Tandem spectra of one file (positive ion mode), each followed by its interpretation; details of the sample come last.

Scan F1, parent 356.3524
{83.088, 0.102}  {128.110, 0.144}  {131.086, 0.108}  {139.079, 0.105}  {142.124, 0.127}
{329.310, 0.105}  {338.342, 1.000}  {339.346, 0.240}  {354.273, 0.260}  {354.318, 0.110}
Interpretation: Tentative composition C22H46NO2+. Elutes at 7.0 min.

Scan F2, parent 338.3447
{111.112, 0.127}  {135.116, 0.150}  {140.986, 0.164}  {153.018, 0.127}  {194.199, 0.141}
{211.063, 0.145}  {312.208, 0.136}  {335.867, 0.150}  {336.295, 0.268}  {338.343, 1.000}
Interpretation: Composition C22H44NO+; not identified further. This scan alone may not settle the call. Elutes at 7.0 min.

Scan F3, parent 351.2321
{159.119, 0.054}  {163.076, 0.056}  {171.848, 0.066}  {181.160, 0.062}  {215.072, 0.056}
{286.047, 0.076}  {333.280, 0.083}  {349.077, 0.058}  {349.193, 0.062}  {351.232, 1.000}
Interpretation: Composition C22H32NaO2+; not identified further. This ion alone may not settle the call. Elutes at 7.0 min.

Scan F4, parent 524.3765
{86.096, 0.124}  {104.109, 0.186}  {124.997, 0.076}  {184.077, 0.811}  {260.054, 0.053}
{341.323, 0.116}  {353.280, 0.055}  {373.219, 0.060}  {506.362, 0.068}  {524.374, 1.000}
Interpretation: Tentative composition C26H55NO7P+. Likely class: Glycerophospholipids. Estimated probability 0.84. Elutes at 7.0 min.
Annotated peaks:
  524.374 = precursor
  506.362 = C26H53NO6P+ (H2O lost)
  353.280 = C18H42O4P+ (C8H13NO3 lost)
  341.323 = C25H41+ (CH14NO7P lost)
  184.077 = C12H10NO+
  104.109 = C5H14NO+
  86.096 = C5H12N+

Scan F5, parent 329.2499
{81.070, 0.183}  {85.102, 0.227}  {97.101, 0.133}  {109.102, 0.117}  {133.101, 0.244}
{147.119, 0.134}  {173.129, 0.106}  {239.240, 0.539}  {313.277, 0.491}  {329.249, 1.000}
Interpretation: Composition C22H33O2+; not identified further. Estimated probability 1.00. Elutes at 7.0 min.
Annotated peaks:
  329.249 = precursor
  147.119 = C11H15+ (C11H18O2 lost)
  133.101 = C10H13+ (C12H20O2 lost)
  109.102 = C8H13+
  97.101 = C7H13+
  85.102 = C6H13+
  81.070 = C6H9+

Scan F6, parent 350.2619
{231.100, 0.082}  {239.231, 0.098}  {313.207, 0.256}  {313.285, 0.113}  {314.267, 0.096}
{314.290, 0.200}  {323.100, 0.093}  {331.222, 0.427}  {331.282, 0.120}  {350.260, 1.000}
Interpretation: No annotation. Elutes at 7.0 min.

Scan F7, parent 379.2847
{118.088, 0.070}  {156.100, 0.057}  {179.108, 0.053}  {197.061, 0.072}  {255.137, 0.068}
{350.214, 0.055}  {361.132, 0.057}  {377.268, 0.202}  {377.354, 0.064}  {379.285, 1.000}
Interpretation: Tentative composition C23H39O4+. This scan alone may not settle the call. Elutes at 7.0 min.

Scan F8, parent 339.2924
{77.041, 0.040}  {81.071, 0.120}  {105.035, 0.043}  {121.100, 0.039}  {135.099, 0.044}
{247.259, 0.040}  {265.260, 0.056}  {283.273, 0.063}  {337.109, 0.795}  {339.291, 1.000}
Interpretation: Composition C21H39O3+; not identified further. This scan alone may not settle the call. Elutes at 7.1 min.

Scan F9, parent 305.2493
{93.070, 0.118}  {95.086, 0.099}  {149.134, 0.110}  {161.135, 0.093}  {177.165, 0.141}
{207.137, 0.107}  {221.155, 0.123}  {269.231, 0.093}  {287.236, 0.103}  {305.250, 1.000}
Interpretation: A weak lead: FA 20:4, C20H32O2, [M+H]+. Estimated probability 0.53. Elutes at 7.1 min.
Annotated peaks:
  305.250 = precursor
  287.236 = C20H31O+ (H2O lost)
  221.155 = C14H21O2+ (C6H12 lost)
  207.137 = C13H19O2+ (C7H14 lost)
  177.165 = C13H21+ (C7H12O2 lost)
  161.135 = C12H17+ (C8H16O2 lost)
  149.134 = C11H17+ (C9H16O2 lost)
  95.086 = C7H11+
  93.070 = C7H9+

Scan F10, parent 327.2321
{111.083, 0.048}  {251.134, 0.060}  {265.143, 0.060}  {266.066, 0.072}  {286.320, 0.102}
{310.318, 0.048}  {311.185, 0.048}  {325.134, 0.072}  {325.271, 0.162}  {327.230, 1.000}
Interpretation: Tentative composition C22H31O2+. This scan alone may not settle the call. Elutes at 7.1 min.

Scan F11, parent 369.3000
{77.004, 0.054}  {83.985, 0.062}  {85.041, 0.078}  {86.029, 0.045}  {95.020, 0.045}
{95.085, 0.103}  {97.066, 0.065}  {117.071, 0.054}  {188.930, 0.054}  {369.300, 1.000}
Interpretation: Tentative composition C22H41O4+. This scan alone may not settle the call. Elutes at 7.1 min.

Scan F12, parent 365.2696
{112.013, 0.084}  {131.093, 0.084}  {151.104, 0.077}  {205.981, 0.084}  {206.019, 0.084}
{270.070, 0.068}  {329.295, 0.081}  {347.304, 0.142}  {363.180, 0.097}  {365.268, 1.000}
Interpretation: Tentative composition C22H37O4+. This scan alone may not settle the call. Elutes at 7.1 min.

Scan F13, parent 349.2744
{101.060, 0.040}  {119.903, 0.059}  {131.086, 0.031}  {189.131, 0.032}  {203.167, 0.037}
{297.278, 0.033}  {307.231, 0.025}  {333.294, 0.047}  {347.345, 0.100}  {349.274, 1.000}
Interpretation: Tentative composition C22H37O3+. This scan alone may not settle the call. Elutes at 7.1 min.

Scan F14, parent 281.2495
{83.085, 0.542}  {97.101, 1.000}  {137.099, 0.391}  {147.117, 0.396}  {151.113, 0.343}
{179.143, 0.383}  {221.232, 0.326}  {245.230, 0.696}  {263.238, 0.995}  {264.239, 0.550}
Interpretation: Ion C18H33O2+, likely [M+H]+ of C18H32O2; structure open. Likely class: Fatty Acyls. Estimated probability 0.82. Elutes at 7.1 min.
Annotated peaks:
  263.238 = C18H31O+ (H2O lost)
  245.230 = C18H29+ (2 H2O lost)
  179.143 = C12H19O+ (C6H14O lost)
  151.113 = C10H15O+ (C8H18O lost)
  147.117 = C11H15+ (C7H18O2 lost)
  97.101 = C7H13+ (C11H20O2 lost)
  83.085 = C6H11+ (C12H22O2 lost)

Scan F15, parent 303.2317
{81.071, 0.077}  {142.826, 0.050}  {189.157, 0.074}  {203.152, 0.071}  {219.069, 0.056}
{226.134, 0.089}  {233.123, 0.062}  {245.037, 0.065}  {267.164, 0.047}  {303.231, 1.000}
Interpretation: Composition C20H31O2+; not identified further. This scan alone may not settle the call. Elutes at 7.2 min.

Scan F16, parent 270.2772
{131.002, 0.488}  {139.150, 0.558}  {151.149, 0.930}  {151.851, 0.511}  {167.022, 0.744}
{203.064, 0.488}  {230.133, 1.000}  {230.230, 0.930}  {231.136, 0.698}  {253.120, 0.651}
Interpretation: Tentative composition C17H36NO+. This scan alone may not settle the call. Elutes at 7.2 min.

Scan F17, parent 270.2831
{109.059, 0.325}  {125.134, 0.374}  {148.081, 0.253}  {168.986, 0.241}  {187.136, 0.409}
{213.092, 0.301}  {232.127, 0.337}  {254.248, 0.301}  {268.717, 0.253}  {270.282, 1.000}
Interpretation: Tentative composition C17H36NO+. This scan alone may not settle the call. Elutes at 7.2 min.

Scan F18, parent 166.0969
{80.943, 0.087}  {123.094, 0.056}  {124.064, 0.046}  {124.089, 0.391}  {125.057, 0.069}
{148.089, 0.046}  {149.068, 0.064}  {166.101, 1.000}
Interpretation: Candidate ion formulas, none certain: C8H12N3O+ 0.65. The first would be C8H11N3O as [M+H]+. Elutes at 7.2 min.

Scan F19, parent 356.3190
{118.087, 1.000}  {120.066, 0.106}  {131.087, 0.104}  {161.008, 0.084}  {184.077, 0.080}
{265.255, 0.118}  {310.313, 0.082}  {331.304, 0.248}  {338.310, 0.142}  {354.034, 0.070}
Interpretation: Ion C21H42NO3+, likely [M+H]+ of C21H41NO3; structure open. Likely class: Carboxylic acids and derivatives. Estimated probability 0.80. Elutes at 7.2 min.
Annotated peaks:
  338.310 = C21H40NO2+ (H2O lost)
  310.313 = C20H40NO+ (CH2O2 lost)
  265.255 = C18H33O+ (C3H9NO2 lost)
  131.087 = C10H11+
  120.066 = C4H10NO3+
  118.087 = C5H12NO2+

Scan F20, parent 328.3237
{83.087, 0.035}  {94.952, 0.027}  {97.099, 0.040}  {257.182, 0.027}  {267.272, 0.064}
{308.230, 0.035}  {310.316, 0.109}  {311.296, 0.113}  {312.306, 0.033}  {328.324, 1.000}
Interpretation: Composition C20H42NO2+; not identified further. Elutes at 7.3 min.

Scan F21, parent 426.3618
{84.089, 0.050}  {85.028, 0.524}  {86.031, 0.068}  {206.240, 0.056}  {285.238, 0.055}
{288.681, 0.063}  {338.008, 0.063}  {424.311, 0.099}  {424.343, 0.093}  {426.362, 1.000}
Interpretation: No annotation. Elutes at 7.3 min.

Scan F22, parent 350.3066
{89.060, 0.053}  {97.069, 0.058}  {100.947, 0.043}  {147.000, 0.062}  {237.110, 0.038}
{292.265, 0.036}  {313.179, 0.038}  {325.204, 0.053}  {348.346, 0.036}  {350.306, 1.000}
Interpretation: Tentative composition C22H40NO2+. This scan alone may not settle the call. Elutes at 7.3 min.

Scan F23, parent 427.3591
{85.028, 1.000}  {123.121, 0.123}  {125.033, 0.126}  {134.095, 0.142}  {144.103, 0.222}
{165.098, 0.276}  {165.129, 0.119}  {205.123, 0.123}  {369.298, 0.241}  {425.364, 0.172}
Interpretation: Composition C29H47O2+; not identified further. This scan alone may not settle the call. Elutes at 7.3 min.

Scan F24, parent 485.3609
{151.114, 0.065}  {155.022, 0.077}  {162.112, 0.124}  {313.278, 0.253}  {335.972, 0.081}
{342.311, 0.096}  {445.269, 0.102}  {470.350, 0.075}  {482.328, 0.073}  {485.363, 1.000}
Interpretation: Tentative composition C31H49O4+. This scan alone may not settle the call. Elutes at 7.3 min.

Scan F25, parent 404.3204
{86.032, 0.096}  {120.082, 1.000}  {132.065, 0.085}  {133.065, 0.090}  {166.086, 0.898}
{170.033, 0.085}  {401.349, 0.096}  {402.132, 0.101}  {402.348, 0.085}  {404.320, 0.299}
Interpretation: Likely Phe-C16:0, CCCCCCCCCCCCCCCC(=O)NC(Cc1ccccc1)C(=O)O or a close isomer (C25H41NO3, [M+H]+). Likely class: Carboxylic acids and derivatives. Estimated probability 0.74. Elutes at 7.4 min.
Annotated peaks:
  404.320 = precursor
  166.086 = C9H12NO2+
  133.065 = C9H9O+
  132.065 = C5H10NO3+
  120.082 = C8H10N+
Candidates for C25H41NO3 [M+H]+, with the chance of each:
  Phe-C16:0, CCCCCCCCCCCCCCCC(=O)NC(Cc1ccccc1)C(=O)O: 0.45
  not listed: 0.55

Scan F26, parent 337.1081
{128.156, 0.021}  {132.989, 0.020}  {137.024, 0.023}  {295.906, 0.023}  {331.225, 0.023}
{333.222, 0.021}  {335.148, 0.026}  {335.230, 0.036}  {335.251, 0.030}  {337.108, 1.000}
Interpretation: Tentative composition C18H18NaO5+. This ion alone may not settle the call. Elutes at 7.5 min.

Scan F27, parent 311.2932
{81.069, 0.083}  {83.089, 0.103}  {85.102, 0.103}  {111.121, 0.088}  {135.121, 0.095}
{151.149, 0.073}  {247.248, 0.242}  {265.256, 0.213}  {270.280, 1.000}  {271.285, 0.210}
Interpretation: Tentative composition C20H39O2+. Some main peaks are unassigned, so the spectrum may be mixed. Elutes at 7.5 min.

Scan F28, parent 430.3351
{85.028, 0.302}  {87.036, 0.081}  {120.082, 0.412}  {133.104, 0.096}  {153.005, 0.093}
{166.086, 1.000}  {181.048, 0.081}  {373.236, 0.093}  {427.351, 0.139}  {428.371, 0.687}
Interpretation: Tentative composition C27H44NO3+. Estimated probability 0.80. Elutes at 7.5 min.
Annotated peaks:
  166.086 = C9H12NO2+
  120.082 = C8H10N+
  85.028 = C4H5O2+

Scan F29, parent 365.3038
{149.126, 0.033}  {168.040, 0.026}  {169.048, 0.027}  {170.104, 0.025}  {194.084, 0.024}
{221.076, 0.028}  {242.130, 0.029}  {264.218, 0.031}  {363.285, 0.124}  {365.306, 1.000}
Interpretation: Tentative composition C23H41O3+. This scan alone may not settle the call. Elutes at 7.5 min.

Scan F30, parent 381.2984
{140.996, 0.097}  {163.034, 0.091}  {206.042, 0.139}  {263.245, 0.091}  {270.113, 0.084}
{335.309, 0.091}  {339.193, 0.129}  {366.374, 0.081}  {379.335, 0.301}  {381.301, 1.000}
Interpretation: Tentative composition C23H41O4+. This scan alone may not settle the call. Elutes at 7.5 min.

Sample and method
Source: Homo sapiens
MS platform: impact
Sample: material: feces; clinical group: healthy; extract: ethanol-water (9:1); method: C18 reverse phase, ESI positive, Maxis Impact HD; time: day 2
Project: Malawi Legume Study
